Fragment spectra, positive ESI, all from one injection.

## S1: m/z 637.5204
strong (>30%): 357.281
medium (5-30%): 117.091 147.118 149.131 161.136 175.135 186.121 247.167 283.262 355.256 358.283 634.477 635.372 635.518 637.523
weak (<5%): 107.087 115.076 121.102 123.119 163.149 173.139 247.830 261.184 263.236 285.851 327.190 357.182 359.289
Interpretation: Tentative composition C42H69O4+. tR 9.7 min.
Annotated peaks: 117.091 C6H13O2+; 163.149 C12H19+; 283.262 C18H35O2+; 357.281 C24H37O2+; 637.523 C42H69O4+ precursor

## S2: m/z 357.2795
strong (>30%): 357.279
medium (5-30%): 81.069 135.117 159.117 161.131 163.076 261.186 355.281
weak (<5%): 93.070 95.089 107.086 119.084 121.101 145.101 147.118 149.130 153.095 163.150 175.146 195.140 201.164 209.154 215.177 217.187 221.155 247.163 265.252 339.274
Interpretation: The ion is C24H37O2+. tR 9.7 min.

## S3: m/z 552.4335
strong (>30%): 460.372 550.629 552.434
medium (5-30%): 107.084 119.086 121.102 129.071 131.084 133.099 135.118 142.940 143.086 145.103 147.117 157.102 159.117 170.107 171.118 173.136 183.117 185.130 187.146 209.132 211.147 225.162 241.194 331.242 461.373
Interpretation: By mass alone: 159.117 C12H15+, 157.102 C12H13+, 147.117 C11H15+, 143.086 C11H11+, 135.118 C10H15+, 121.102 C9H13+, 119.086 C9H11+. tR 9.8 min.

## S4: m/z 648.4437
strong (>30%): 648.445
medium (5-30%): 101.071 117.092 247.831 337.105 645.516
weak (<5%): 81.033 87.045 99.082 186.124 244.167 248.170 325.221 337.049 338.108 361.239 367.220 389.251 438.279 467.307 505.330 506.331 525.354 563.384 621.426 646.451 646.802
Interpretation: By mass alone: 117.092 C6H13O2+, 101.071 C4H9N2O+, 87.045 C4H7O2+. tR 9.8 min.

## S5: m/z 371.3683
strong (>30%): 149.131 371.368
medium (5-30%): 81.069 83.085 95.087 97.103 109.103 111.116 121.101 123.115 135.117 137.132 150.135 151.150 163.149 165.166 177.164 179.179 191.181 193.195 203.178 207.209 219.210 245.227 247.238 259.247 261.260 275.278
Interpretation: The ion is C27H47+. This scan alone may not settle the call. tR 9.8 min.

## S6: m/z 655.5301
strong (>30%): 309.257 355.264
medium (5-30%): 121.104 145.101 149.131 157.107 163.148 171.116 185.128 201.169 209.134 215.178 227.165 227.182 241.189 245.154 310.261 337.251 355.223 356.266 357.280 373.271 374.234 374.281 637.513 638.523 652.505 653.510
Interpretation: The ion is C42H71O5+. This scan alone may not settle the call. tR 9.8 min.
Annotated peaks: 145.101 C11H13+; 163.148 C12H19+; 227.165 C13H23O3+; 245.154 C16H21O2+; 309.257 C23H33+; 355.264 C24H35O2+; 357.280 C24H37O2+; 374.281 C24H38O3+•

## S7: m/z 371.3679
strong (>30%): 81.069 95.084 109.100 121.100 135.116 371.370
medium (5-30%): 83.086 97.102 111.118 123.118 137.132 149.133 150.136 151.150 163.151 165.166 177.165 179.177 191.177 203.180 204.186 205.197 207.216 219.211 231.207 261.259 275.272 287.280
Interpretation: The ion is C27H47+. This scan alone may not settle the call. tR 9.8 min.

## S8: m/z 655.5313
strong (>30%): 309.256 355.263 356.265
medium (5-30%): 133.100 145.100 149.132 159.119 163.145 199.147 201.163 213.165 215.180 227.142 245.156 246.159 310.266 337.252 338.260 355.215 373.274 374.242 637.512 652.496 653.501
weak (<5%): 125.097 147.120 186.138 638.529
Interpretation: The ion is C42H71O5+. This scan alone may not settle the call. tR 9.8 min.
Annotated peaks: 125.097 C8H13O+; 149.132 C11H17+; 213.165 C16H21+; 215.180 C16H23+; 337.252 C24H33O+; 355.263 C24H35O2+; 373.274 C24H37O3+

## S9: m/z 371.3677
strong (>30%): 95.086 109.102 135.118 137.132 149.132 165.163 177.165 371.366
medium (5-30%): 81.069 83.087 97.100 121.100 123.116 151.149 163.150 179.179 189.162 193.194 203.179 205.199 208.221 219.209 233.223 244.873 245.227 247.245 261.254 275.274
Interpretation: The ion is C27H47+. This scan alone may not settle the call. tR 9.9 min.
Annotated peaks: 81.069 C6H9+; 83.087 C6H11+; 95.086 C7H11+; 97.100 C7H13+; 109.102 C8H13+; 123.116 C9H15+; 137.132 C10H17+; 149.132 C11H17+; 151.149 C11H19+; 165.163 C12H21+; 179.179 C13H23+; 203.179 C15H23+; 245.227 C18H29+; 275.274 C20H35+; 371.366 C27H47+ precursor

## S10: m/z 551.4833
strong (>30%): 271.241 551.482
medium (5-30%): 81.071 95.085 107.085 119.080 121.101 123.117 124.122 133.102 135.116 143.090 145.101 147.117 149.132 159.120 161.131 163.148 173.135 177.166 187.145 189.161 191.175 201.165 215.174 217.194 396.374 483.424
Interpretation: By mass alone: 163.148 C12H19+, 149.132 C11H17+, 147.117 C11H15+, 145.101 C11H13+, 135.116 C10H15+, 133.102 C10H13+, 123.117 C9H15+, 121.101 C9H13+, 107.085 C8H11+, 95.085 C7H11+, 81.071 C6H9+. tR 9.9 min.

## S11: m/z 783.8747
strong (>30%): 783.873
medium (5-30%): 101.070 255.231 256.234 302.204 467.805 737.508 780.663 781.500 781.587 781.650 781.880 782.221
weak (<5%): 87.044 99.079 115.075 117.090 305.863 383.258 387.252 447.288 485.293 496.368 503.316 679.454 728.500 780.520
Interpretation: By mass alone: 115.075 C6H11O2+, 87.044 C4H7O2+. tR 9.9 min.

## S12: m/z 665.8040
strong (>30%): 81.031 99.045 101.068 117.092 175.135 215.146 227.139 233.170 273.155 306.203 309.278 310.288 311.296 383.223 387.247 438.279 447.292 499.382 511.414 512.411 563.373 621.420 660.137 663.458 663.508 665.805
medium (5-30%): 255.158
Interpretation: Reads as inorganic or metal-containing ion. This scan alone may not settle the call. tR 9.9 min.

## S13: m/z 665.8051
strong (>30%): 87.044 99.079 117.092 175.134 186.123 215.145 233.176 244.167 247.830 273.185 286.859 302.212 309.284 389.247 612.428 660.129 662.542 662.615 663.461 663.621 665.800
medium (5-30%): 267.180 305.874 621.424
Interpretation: Reads as inorganic or metal-containing ion. This scan alone may not settle the call. tR 10.0 min.

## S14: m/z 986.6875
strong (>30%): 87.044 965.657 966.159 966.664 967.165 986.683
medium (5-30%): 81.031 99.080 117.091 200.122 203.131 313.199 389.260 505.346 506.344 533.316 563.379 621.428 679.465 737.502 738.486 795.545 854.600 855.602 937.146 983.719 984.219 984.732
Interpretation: By mass alone: 117.091 C6H13O2+, 99.080 C6H11O+, 87.044 C4H7O2+. tR 10.0 min.

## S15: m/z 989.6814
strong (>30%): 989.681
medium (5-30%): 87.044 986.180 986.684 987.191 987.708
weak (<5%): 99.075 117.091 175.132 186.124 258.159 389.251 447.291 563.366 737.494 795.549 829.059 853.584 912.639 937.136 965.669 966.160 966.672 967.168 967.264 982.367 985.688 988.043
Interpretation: By mass alone: 117.091 C6H13O2+, 87.044 C4H7O2+. tR 10.1 min.

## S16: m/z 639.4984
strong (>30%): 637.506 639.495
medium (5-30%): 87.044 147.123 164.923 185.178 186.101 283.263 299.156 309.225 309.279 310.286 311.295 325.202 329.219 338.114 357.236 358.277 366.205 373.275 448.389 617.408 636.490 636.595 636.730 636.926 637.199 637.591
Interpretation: By mass alone: 87.044 C4H7O2+. tR 10.1 min.

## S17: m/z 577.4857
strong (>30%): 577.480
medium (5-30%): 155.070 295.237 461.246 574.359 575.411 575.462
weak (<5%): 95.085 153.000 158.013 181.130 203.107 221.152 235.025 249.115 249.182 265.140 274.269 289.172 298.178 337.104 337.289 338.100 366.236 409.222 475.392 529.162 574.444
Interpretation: By mass alone: 95.085 C7H11+. tR 10.1 min.

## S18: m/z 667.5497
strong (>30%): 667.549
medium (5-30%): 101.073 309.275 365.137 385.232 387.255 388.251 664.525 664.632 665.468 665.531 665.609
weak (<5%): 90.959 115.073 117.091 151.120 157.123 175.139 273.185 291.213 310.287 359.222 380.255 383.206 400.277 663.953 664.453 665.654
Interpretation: By mass alone: 157.123 C9H17O2+, 117.091 C6H13O2+. tR 10.2 min.

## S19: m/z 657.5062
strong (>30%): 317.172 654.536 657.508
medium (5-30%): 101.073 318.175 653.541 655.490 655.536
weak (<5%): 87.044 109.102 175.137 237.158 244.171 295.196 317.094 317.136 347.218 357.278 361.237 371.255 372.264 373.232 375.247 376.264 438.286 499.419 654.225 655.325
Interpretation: Tentative composition C39H70NaO6+. The call may need more than this one scan. tR 10.2 min.

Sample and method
Organism: Homo sapiens
Instrument: maXis
Study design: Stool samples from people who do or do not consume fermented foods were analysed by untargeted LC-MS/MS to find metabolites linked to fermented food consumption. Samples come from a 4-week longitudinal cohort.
Material: feces
Title: Danone fermentation study
